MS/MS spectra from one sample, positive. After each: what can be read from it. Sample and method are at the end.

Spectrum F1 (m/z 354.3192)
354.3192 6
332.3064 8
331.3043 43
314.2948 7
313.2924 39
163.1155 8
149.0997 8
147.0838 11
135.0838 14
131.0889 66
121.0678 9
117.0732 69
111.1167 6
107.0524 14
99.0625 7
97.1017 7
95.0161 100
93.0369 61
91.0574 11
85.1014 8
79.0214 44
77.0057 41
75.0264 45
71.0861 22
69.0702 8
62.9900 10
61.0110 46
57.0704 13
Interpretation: Low-mass fragments fit 111.1167 C8H15+, 97.1017 C7H13+, 85.1014 C6H13+, 71.0861 C5H11+, 69.0702 C5H9+, 57.0704 C4H9+. Elutes at 376 s.

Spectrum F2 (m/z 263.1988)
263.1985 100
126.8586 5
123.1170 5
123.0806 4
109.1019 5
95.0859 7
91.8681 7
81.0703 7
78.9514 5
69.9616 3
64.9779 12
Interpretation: Composition C15H28NaO2+; not identified further. Another ion of the same compound would help confirm this. Elutes at 376 s.

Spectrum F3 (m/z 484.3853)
475.2522 5
282.2581 5
247.0779 5
229.2168 6 C14H29O2+
177.1125 11 C8H17O4+
133.0859 26 C6H13O3+
89.0600 100 C4H9O2+
87.0441 4 C4H7O2+
85.1015 22 C6H13+
73.0652 5 C4H9O+
71.0859 15 C5H11+
57.0705 17 C4H9+
54.0690 4
Interpretation: [M+NH4]+ of C24H50O8; a weak lead is CCCCCCCCCCOCCOCCOCCOCCOCCOCCOCCO or something close to it. Likely class: Organooxygen compounds. (p = 0.65). Elutes at 379 s.
Structure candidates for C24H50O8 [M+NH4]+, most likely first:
  CCCCCCCCCCOCCOCCOCCOCCOCCOCCOCCO: 65%
  something else: 35%

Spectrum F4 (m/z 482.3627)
482.3602 14 C24H53NO6P+ precursor
458.6784 4
418.8168 4
388.0600 4
361.2974 5
356.9747 5
295.0572 13
184.0733 11 C5H15NO4P+
124.9998 7 C2H6O4P+
104.1072 100 C5H14NO+
86.0967 12 C5H12N+
57.0704 4
Interpretation: Likely the lipid LPC O-16:0 (C24H52NO6P, [M+H]+). (p = 0.82). Elutes at 383 s.

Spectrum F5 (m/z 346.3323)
346.3318 100 C20H44NO3+ precursor
328.3191 4
299.3140 3
298.3105 36 C19H40NO+ (loss of CH4O2)
231.1167 2
196.8946 2
179.1939 2
174.1601 2
122.0811 8 C4H12NO3+
118.0863 4 C5H12NO2+
95.0858 4 C7H11+
88.0759 9 C4H10NO+
85.1013 3 C6H13+
74.0603 8 C3H8NO+
71.0861 2 C5H11+
58.0657 5 C3H8N+
57.0703 2 C4H9+
56.0502 6 C3H6N+
55.0548 2 C4H7+
Interpretation: [M+H]+ of C20H43NO3; a weak lead is N,N-bis(2-hydroxyethyl)hexadecan-1-amine oxide, CCCCCCCCCCCCCCCC[N+]([O-])(CCO)CCO or something close to it. Likely class: Organonitrogen compounds. (p = 0.60). Elutes at 384 s.
Structure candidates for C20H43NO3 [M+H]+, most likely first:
  N,N-bis(2-hydroxyethyl)hexadecan-1-amine oxide, CCCCCCCCCCCCCCCC[N+]([O-])(CCO)CCO: 60%
  something else: 40%

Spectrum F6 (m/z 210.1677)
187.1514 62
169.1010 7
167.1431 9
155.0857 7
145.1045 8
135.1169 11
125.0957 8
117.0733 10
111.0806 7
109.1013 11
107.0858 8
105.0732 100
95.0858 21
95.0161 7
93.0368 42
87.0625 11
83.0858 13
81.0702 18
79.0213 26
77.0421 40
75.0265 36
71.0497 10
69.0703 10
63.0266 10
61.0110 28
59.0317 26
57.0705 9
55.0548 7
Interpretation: Not annotated. Elutes at 384 s.

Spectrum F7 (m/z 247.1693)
247.1688 23 C16H23O2+ precursor
229.1587 6 C16H21O+ (loss of H2O)
225.0441 11
192.1097 6
191.1068 100 C12H15O2+ (loss of C4H8)
177.0917 9 C11H13O2+ (loss of C5H10)
163.1123 16 C11H15O+ (loss of C5H8O)
163.0758 50 C10H11O2+ (loss of C6H12)
160.0058 5
159.0793 5
149.0964 9 C10H13O+ (loss of C6H10O)
135.0807 45 C9H11O+
124.0872 69
109.1013 6 C8H13+
107.0859 12 C8H11+
81.0698 7 C6H9+
69.0705 9 C5H9+
57.0704 11 C4H9+
Interpretation: Ion formula probably C16H23O2+. (p = 0.65). Elutes at 387 s.

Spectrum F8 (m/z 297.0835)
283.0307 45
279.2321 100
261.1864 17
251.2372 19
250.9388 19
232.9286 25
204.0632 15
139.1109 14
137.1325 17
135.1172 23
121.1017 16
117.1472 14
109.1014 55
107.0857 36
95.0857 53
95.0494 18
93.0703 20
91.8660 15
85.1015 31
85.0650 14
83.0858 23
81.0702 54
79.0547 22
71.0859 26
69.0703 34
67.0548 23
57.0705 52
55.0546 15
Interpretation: Low-mass fragments fit 107.0857 C8H11+, 95.0857 C7H11+, 95.0494 C6H7O+, 93.0703 C7H9+, 85.1015 C6H13+, 85.0650 C5H9O+, 83.0858 C6H11+, 81.0702 C6H9+, 79.0547 C6H7+, 71.0859 C5H11+, 69.0703 C5H9+, 67.0548 C5H7+, 55.0546 C4H7+. Elutes at 389 s.

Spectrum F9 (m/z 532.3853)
524.7095 4
515.3600 6 C28H51O8+ (loss of NH3)
417.4445 4
403.2307 20
338.7525 4
321.2421 7
277.2170 31 C18H29O2+ from *CCOCCOc1ccc(C(C)(C)CC(C)(C)C)cc1
233.1902 24 C16H25O+ from *CCOc1ccc(C(C)(C)CC(C)(C)C)cc1
233.1703 4
209.1170 12 C12H17O3+
177.1116 17
165.0914 24 C10H13O2+
147.0805 13 C10H11O+
133.0861 60
121.0649 30 C8H9O+
93.0703 5 C7H9+
91.8679 6
89.0599 100
87.0440 5 C4H7O2+
61.9589 3
57.0705 45 C4H9+ from *C(C)(C)C
55.9747 3
Interpretation: Likely CC(C)(C)CC(C)(C)c1ccc(OCCOCCOCCOCCOCCOCCOCCO)cc1 (C28H50O8, [M+NH4]+). Likely class: Benzene and substituted derivatives. (p = 0.77). Elutes at 389 s.
Structure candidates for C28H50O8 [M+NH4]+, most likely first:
  CC(C)(C)CC(C)(C)c1ccc(OCCOCCOCCOCCOCCOCCOCCO)cc1: 77%
  something else: 23%

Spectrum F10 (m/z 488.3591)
488.3592 5 C26H50NO7+ precursor
472.3345 7
471.3357 21
419.1771 7
401.1689 6
360.2101 4
359.2068 55 C18H31O7+ from *c1ccc(OCCOCCOCCOCCOCCOCCO)cc1
321.2438 9
278.2192 6
277.2167 35
241.2071 4
233.1904 26 C16H25O+ from *CCOc1ccc(C(C)(C)CC(C)(C)C)cc1
209.1180 16 C12H17O3+
177.1127 15
165.0914 46 C10H13O2+
147.0807 12 C10H11O+
133.0860 72
121.0650 56 C8H9O+
93.0701 5 C7H9+
89.0599 100
87.0444 9 C4H7O2+
62.0094 3
57.0705 62 C4H9+ from *C(C)(C)C
Interpretation: Likely CC(C)(C)CC(C)(C)c1ccc(OCCOCCOCCOCCOCCOCCO)cc1 (C26H46O7, [M+NH4]+). (p = 0.78). Elutes at 390 s.
Structure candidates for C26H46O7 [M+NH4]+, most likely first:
  CC(C)(C)CC(C)(C)c1ccc(OCCOCCOCCOCCOCCOCCO)cc1: 78%
  something else: 22%

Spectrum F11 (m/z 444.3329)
427.3069 26 C24H43O6+ (loss of NH3)
362.1011 5
316.1841 13
315.1808 100 C16H27O6+ from *c1ccc(OCCOCCOCCOCCOCCO)cc1
277.2169 16
271.1558 6
233.1905 19 C16H25O+ from *CCOc1ccc(C(C)(C)CC(C)(C)C)cc1
220.9738 8
209.1178 21 C12H17O3+
202.9624 13
191.1066 4 C12H15O2+
189.8911 4
177.1125 9
175.0024 5
168.9909 8
165.0912 55 C10H13O2+
147.0804 9 C10H11O+
145.1891 4
138.0179 4
133.0861 57
121.0651 76 C8H9O+
93.0701 6 C7H9+
90.0632 6
89.0599 94
87.0440 4
57.0705 66 C4H9+ from *C(C)(C)C
Interpretation: Likely CC(C)(C)CC(C)(C)c1ccc(OCCOCCOCCOCCOCCO)cc1 (C24H42O6, [M+NH4]+). Likely class: Benzene and substituted derivatives. (p = 0.76). Elutes at 390 s.
Structure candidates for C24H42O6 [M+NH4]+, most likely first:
  CC(C)(C)CC(C)(C)c1ccc(OCCOCCOCCOCCOCCO)cc1: 76%
  something else: 24%

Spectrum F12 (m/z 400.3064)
381.3148 9
271.1544 100 C14H23O5+ from *c1ccc(OCCOCCOCCOCCO)cc1
255.8958 7
221.2029 7
209.1154 11
165.0911 30 C10H13O2+
149.0965 7 C10H13O+
133.0862 24
123.0417 8
121.0649 58 C8H9O+
93.0704 8 C7H9+
91.8693 7
89.0599 41
74.0921 6
57.0704 40 C4H9+ from *C(C)(C)C
53.9352 6
Interpretation: Likely Triton X-45(n=4), CC(C)(C)CC(C)(C)c1ccc(OCCOCCOCCOCCO)cc1 (C22H38O5, [M+NH4]+). Likely class: Benzene and substituted derivatives. (p = 0.78). Elutes at 390 s.
Structure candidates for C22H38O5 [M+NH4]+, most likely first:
  Triton X-45(n=4), CC(C)(C)CC(C)(C)c1ccc(OCCOCCOCCOCCO)cc1: 78%
  something else: 22%

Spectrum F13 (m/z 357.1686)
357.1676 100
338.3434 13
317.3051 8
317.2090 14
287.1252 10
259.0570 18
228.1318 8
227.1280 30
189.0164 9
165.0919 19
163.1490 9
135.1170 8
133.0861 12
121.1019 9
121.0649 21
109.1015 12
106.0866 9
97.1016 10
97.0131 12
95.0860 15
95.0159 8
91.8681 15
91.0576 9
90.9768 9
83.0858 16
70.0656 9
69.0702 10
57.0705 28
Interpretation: Low-mass fragments fit 135.1170 C10H15+, 133.0861 C6H13O3+, 121.0649 C8H9O+, 109.1015 C8H13+, 106.0866 C4H12NO2+, 97.1016 C7H13+, 95.0860 C7H11+, 83.0858 C6H11+, 70.0656 C4H8N+, 69.0702 C5H9+. Commonly read as 133.0861 (polyethylene glycol unit), 70.0656 (proline immonium), though other structures fit. Elutes at 392 s.

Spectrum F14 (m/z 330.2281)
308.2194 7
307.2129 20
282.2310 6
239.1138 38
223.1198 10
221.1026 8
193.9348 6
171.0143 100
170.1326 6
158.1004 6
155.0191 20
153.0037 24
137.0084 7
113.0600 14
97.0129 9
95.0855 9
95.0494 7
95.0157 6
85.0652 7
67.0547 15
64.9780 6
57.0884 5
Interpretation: Low-mass fragments fit 113.0600 C6H9O2+, 95.0855 C7H11+, 95.0494 C6H7O+, 85.0652 C5H9O+, 67.0547 C5H7+. Elutes at 401 s.

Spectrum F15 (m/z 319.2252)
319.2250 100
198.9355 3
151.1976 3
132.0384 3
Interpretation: Ion formula probably C18H32NaO3+. Another ion of the same compound would help confirm this. Elutes at 402 s.

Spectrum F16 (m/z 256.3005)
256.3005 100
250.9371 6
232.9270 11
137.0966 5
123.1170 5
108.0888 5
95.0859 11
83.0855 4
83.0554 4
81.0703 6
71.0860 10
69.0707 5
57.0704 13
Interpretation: Composition C17H38N+; not identified further. Elutes at 402 s.

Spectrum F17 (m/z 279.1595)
279.1597 2 C16H23O4+ precursor
261.2224 2
221.1910 8
150.0270 4
149.0236 100 C8H5O3+
135.1169 2
121.1014 2
109.1015 4
109.0648 5 C7H9O+
99.0444 2
97.0650 2
95.0857 5 C7H11+
95.0493 14 C6H7O+
85.1013 2
83.0858 3
81.0702 6 C6H9+
81.0338 2
80.9482 4
71.0859 3
67.0547 3
64.9779 4
57.0705 26 C4H9+
Interpretation: C16H23O4+; most likely C16H22O4 as [M+H]+. No structure assigned. Likely class: Benzene and substituted derivatives. (p = 0.94). Elutes at 404 s.
Structure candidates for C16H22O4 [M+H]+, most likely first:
  Dibutyl phthalate, CCCCOC(=O)c1ccccc1C(=O)OCCCC: 30%
  Diisobutyl phthalate, CC(C)COC(=O)c1ccccc1C(=O)OCC(C)C: 15%
  something else: 55%

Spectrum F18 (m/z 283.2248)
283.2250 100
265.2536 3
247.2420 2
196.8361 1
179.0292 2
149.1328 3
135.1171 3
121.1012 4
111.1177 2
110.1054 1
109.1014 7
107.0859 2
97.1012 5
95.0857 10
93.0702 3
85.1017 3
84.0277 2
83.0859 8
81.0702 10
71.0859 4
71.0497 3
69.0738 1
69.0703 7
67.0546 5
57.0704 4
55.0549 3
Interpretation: Low-mass fragments fit 121.1012 C9H13+, 97.1012 C7H13+, 85.1017 C6H13+, 83.0859 C6H11+, 81.0702 C6H9+, 71.0859 C5H11+, 71.0497 C4H7O+, 69.0703 C5H9+, 67.0546 C5H7+, 57.0704 C4H9+. Elutes at 405 s.

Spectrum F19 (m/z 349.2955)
291.2299 5
195.1232 18 C8H19O5+
177.1119 5
165.0675 6
151.0968 5 C6H15O4+
133.0860 34
107.0703 7 C4H11O3+
99.1170 4
96.9408 4
91.8675 4
89.0599 100
85.1013 27 C6H13+
85.0643 5 C5H9O+
76.8899 4
71.0860 26 C5H11+
57.0705 29 C4H9+
Interpretation: [M+H]+ of C19H40O5; probably 2-[2-[2-(2-undecoxyethoxy)ethoxy]ethoxy]ethanol, CCCCCCCCCCCOCCOCCOCCOCCO or a near isomer. Likely class: Organooxygen compounds. (p = 0.72). Elutes at 406 s.
Structure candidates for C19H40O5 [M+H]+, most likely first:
  2-[2-[2-(2-undecoxyethoxy)ethoxy]ethoxy]ethanol, CCCCCCCCCCCOCCOCCOCCOCCO: 72%
  something else: 28%

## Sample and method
Acquired on: Q Exactive
Run type: blank
Method: C18 RP, positive, Q Exactive
Project: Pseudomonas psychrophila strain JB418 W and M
Keywords: bacteria, cheese culture
Accession: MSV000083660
